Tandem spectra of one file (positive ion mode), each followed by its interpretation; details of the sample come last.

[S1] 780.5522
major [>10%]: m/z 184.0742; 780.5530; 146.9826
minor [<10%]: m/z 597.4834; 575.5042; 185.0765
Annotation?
Ion formula probably C42H80NNaO8P+. Observed at 970 s.

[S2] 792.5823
major [>10%]: m/z 184.0738; 605.5502 [C39H73O4+]; 792.5866; 789.6113; 788.6121; 606.5539
minor [<10%]: m/z 185.0763; 146.9815; 790.6223; 790.5651; 125.0011; 780.5510; 651.5340 [C36H76O7P+]; 754.5497
Identity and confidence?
Likely formula C42H82NO10P ([M+H]+, ion C42H83NO10P+). Class: Glycerophospholipids. Observed at 970 s.

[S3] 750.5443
major [>10%]: m/z 184.0732; 748.5850; 750.5391 [C40H81NO7PS+ precursor]; 146.9820
minor [<10%]: m/z 549.4825; 361.2714; 611.5428 [C38H75O3S+]; 185.0760; 746.5948; 125.0005; 387.2874; 121.1005 [C9H13+]; 390.2750 [C20H41NO4P+]; 364.2607; 747.5748; 612.5306; 609.5252 [C38H73O3S+]; 606.5547 [C35H77NO4P+]; 610.5230 [C37H72NO3S+]; 359.2580 [C23H35O3+]; 388.2908 [C21H42NO3S+]; 740.5693; 186.0764; 392.2971; 748.0299
Annotation?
Tentatively palmitoyl monothiophosphatidylcholine, CCCCCCCCCCCCCCCC(=O)OCC(COP(=O)([O-])OCC[N+](C)(C)C)SC(=O)CCCCCCCCCCCCCCC or a related isomer (C40H80NO7PS, [M+H]+). Observed at 971 s.
Chance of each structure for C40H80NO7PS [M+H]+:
0.11 palmitoyl monothiophosphatidylcholine, CCCCCCCCCCCCCCCC(=O)OCC(COP(=O)([O-])OCC[N+](C)(C)C)SC(=O)CCCCCCCCCCCCCCC
0.89 not listed

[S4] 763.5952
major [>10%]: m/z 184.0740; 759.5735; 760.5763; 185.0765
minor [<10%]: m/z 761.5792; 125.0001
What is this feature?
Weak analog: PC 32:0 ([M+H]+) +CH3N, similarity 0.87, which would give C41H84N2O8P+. Observed at 974 s.

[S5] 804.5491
major [>10%]: m/z 184.0732; 146.9813; 804.5497 [C46H79NO8P+ precursor]
minor [<10%]: m/z 780.5490; 622.4925 [C37H69NO4P+]; 621.4821
Identity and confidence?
Likely the lipid PC 38:7 (C46H78NO8P, [M+H]+). Observed at 975 s.

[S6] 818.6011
major [>10%]: m/z 184.0731; 818.5930; 815.6844
minor [<10%]: m/z 758.5666; 146.9804; 185.0757; 814.6199; 816.7032; 780.5463; 754.5386; 788.5557 [C46H79NO7P+ loss of C2H6]; 815.6318; 759.5676 [C46H80O6P+ loss of C2H5NO]; 441.2314
Which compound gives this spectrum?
Likely formula C48H84NO7P ([M+H]+, ion C48H85NO7P+). Observed at 994 s.

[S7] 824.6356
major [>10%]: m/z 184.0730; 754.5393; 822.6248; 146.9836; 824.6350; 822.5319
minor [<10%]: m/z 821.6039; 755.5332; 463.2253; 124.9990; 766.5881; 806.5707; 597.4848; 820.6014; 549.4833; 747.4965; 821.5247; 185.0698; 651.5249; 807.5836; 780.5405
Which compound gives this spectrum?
A weak lead: SM 42:5;O3, C47H87N2O7P, [M+H]+. What was isolated is the M+1 isotope of that ion. Observed at 997 s.

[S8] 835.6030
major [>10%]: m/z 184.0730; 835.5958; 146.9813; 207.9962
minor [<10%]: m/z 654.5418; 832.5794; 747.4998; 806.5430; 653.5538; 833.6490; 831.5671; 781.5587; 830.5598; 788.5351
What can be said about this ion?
A weak lead: PC 40:6, C48H84NO8P, [M+H]+. What was isolated is the M+1 isotope of that ion. Observed at 1001 s.

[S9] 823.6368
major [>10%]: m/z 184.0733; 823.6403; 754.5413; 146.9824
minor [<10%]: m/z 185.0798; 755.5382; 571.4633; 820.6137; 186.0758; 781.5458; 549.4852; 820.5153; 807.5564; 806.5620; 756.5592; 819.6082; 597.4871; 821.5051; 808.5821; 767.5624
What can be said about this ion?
A weak lead: SM 42:5;O3, C47H87N2O7P, [M+H]+. This scan alone may not settle the call. Observed at 1001 s.

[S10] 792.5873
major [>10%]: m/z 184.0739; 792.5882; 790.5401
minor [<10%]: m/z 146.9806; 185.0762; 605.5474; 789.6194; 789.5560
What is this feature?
Likely the lipid PC O-38:6 (C46H82NO7P, [M+H]+). Observed at 1004 s.

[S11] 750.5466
major [>10%]: m/z 184.0731; 748.5818; 185.0739; 146.9822
minor [<10%]: m/z 124.9996; 549.4854; 571.4554; 611.5522 [C38H76O3P+]; 605.5499; 747.5624; 606.5479 [C38H72NO4+]; 390.2708; 363.2929 [C20H43O3S+]; 361.2675; 746.6001; 164.0094 [C4H7NO4P+]; 107.0835; 337.2673; 609.5275 [C38H73O3S+]; 391.2710
Best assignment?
Tentatively palmitoyl monothiophosphatidylcholine, CCCCCCCCCCCCCCCC(=O)OCC(COP(=O)([O-])OCC[N+](C)(C)C)SC(=O)CCCCCCCCCCCCCCC or a related isomer (C40H80NO7PS, [M+H]+). Class: Glycerophospholipids. Observed at 1004 s.
Chance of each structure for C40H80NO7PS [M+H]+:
0.12 palmitoyl monothiophosphatidylcholine, CCCCCCCCCCCCCCCC(=O)OCC(COP(=O)([O-])OCC[N+](C)(C)C)SC(=O)CCCCCCCCCCCCCCC
0.88 not listed

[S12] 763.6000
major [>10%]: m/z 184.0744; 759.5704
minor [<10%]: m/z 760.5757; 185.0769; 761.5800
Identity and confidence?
Ion formula probably C41H84N2O8P+. This ion alone may not settle the call. Observed at 1006 s.

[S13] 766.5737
major [>10%]: m/z 184.0738; 766.5720 [C44H81NO7P+ precursor]; 627.5330 [C41H71O4+]
minor [<10%]: m/z 628.5345; 341.3035 [C21H41O3+]; 185.0762
Best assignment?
Ion formula probably C44H81NO7P+. Class: Glycerophospholipids. Observed at 1013 s.

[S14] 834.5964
major [>10%]: m/z 184.0732; 834.6021 [C48H85NO8P+ precursor]; 146.9808; 207.9993 [C5H7NO6P+]
minor [<10%]: m/z 832.5934; 649.5257; 780.5439; 747.4916 [C43H72O8P+ loss of C5H13N]; 830.5546; 651.5457; 652.5242; 653.5470; 597.4836; 648.4855; 463.2133; 778.6097 [C46H85NO6P+ loss of C2O2]; 831.5719; 775.5098; 185.0751; 464.2199 [C24H35NO6P+]
Best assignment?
Likely formula C48H84NO8P ([M+H]+, ion C48H85NO8P+). Observed at 1014 s.

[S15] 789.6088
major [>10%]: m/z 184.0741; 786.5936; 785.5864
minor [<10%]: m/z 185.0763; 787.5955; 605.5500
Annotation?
A weak lead: PC 33:0, C41H82NO8P, [M+CH3CN+H]+. This ion alone may not settle the call. Observed at 1016 s.

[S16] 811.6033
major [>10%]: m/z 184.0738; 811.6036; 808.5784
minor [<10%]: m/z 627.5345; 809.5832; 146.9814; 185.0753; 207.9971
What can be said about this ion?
Likely the lipid PC 38:4 (C46H84NO8P, [M+H]+). What was isolated is the M+1 isotope of that ion. Observed at 1018 s.

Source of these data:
Source: Homo sapiens
Mass spectrometer: maXis
Extract: ethyl acetate:methanol:water 2:2:1
Material: lung tissue
Clinical group: cystic fibrosis
Data set: Cystic Fibrosis Human lung tissue
